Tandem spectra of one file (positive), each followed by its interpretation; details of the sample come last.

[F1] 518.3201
ions = [(104.107,35,"C5H14NO+"),(146.982,20,"C2H5NaO4P+"),(313.273,13,"C19H37O3+"),(459.248,100,"C21H41NaO7P+ (C3H9N lost)"),(518.322,12,"C24H50NNaO7P+ precursor")]
Interpretation: Likely the lipid LPC 16:0 (C24H50NO7P, [M+Na]+). Retention time: 439 s.

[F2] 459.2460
ions = [(146.982,23,"C2H5NaO4P+"),(313.273,19,"C19H37O3+"),(415.222,3),(459.247,100,"C21H41NaO7P+ precursor")]
Interpretation: [M+Na]+ of C21H41O7P; a weak lead is C=COP(=O)(O)OCC(O)COC(=O)CCCCCCCCCCCCCCC or something close to it. Likely class: Glycerophospholipids. Retention time: 452 s.
Possible structures for C21H41O7P [M+Na]+ (probability): C=COP(=O)(O)OCC(O)COC(=O)CCCCCCCCCCCCCCC (25%) | CCCCCCCCCCCCCCCC(=O)OCC(O)COP1(=O)OCCO1 (in silico) (10%) | not listed (65%)

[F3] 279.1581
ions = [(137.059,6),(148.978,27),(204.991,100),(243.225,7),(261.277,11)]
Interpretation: The ion is C16H23O4+. A better scan would help confirm this. Much of the strong signal is not assigned to this ion. Retention time: 443 s.

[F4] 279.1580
ions = [(95.085,15,"C7H11+"),(109.101,10,"C8H13+"),(123.117,9,"C9H15+"),(137.132,7,"C10H17+"),(149.023,100,"C8H5O3+"),(209.153,4,"C13H21O2+ (C3H2O2 lost)"),(261.222,4)]
Interpretation: C16H23O4+; most likely C16H22O4 as [M+H]+. No structure assigned. Retention time: 433 s.
Possible structures for C16H22O4 [M+H]+ (probability): Dibutyl phthalate, CCCCOC(=O)c1ccccc1C(=O)OCCCC (30%) | Diisobutyl phthalate, CC(C)COC(=O)c1ccccc1C(=O)OCC(C)C (7%) | MEHP, CCCCC(CC)COC(=O)c1ccccc1C(=O)O (5%) | not listed (58%)

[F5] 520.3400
ions = [(104.107,36,"C5H14NO+"),(146.982,7),(184.073,100,"C5H15NO4P+"),(461.254,6),(502.329,8,"C26H49NO6P+ (H2O lost)"),(520.339,19,"C26H51NO7P+ precursor")]
Interpretation: C26H51NO7P+; most likely C26H50NO7P as [M+H]+. No structure assigned. Retention time: 436 s.

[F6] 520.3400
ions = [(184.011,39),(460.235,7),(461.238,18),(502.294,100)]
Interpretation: The ion is C26H51NO7P+. A better scan would help confirm this. Much of the strong signal is not assigned to this ion. Retention time: 437 s.

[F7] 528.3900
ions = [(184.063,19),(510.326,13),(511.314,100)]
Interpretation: Ion formula probably C29H54NO7+. A better scan would help confirm this. Much of the strong signal is not assigned to this ion. Retention time: 458 s.

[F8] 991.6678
ions = [(478.316,17,"C27H44NO6+"),(496.321,100,"C34H42NO2+"),(510.335,7),(599.392,29)]
Interpretation: The ion is C48H101N2O14P2+. A better scan would help confirm this. Retention time: 445 s.

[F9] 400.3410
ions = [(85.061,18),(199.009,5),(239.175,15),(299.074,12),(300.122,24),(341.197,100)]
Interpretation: The ion is C23H46NO4+. A better scan would help confirm this. Much of the strong signal is not assigned to this ion. Retention time: 436 s.

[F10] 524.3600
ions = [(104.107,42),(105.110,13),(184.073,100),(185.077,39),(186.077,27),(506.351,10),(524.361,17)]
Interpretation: The ion is C26H53NO7P+. The selected precursor is its M+2 isotope peak. Retention time: 460 s.

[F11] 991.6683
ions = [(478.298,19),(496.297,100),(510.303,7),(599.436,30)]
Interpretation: The ion is C48H101N2O14P2+. A better scan would help confirm this. Retention time: 456 s.

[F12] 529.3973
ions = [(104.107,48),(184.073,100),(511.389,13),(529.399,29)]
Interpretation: Losses from the precursor: H2O to 511.389. Candidate ion formulas, none certain: C32H53N2O4+ (89% of fragment height); C25H58N2O7P+ (100% of fragment height). If right, neutral C32H52N2O4, [M+H]+. Under C32H53N2O4+: fragments: 511.389 C32H51N2O3+, 104.107 C5H14NO+. Retention time: 467 s.

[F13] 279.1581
ions = [(95.085,21,"C7H11+"),(109.101,12,"C8H13+"),(123.116,10,"C9H15+"),(137.132,11,"C10H17+"),(149.023,100,"C8H5O3+"),(151.148,5,"C11H19+"),(173.132,6,"C13H17+"),(195.138,4,"C12H19O2+ (C4H4O2 lost)"),(209.154,4,"C13H21O2+ (C3H2O2 lost)"),(243.210,4),(261.221,6)]
Interpretation: C16H23O4+; most likely C16H22O4 as [M+H]+. No structure assigned. Retention time: 443 s.
Possible structures for C16H22O4 [M+H]+ (probability): Dibutyl phthalate, CCCCOC(=O)c1ccccc1C(=O)OCCCC (30%) | Diisobutyl phthalate, CC(C)COC(=O)c1ccccc1C(=O)OCC(C)C (10%) | MEHP, CCCCC(CC)COC(=O)c1ccccc1C(=O)O (4%) | not listed (56%)

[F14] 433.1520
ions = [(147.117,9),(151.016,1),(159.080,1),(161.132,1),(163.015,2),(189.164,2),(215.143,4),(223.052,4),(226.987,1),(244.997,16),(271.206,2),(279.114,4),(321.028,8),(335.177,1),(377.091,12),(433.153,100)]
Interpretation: Losses from the precursor: C4H8 to 377.091. Small ions: 161.132 C12H17+, 147.117 C11H15+. Candidate ion formulas, none certain: C24H27NaO4P+ (100% of fragment height). Retention time: 449 s.

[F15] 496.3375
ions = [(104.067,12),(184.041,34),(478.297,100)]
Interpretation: Ion formula probably C24H51NO7P+. Another ion of the same compound would help confirm this. Much of the strong signal is not assigned to this ion. Retention time: 455 s.

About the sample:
Organism or sample type: Homo sapiens
Acquired on: LTQ Velos ETD
Preparation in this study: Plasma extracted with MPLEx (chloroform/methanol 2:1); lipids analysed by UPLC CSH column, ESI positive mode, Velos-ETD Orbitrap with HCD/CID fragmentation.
Material: blood plasma
Method: LC-MS/MS lipidomics, positive mode
Clinical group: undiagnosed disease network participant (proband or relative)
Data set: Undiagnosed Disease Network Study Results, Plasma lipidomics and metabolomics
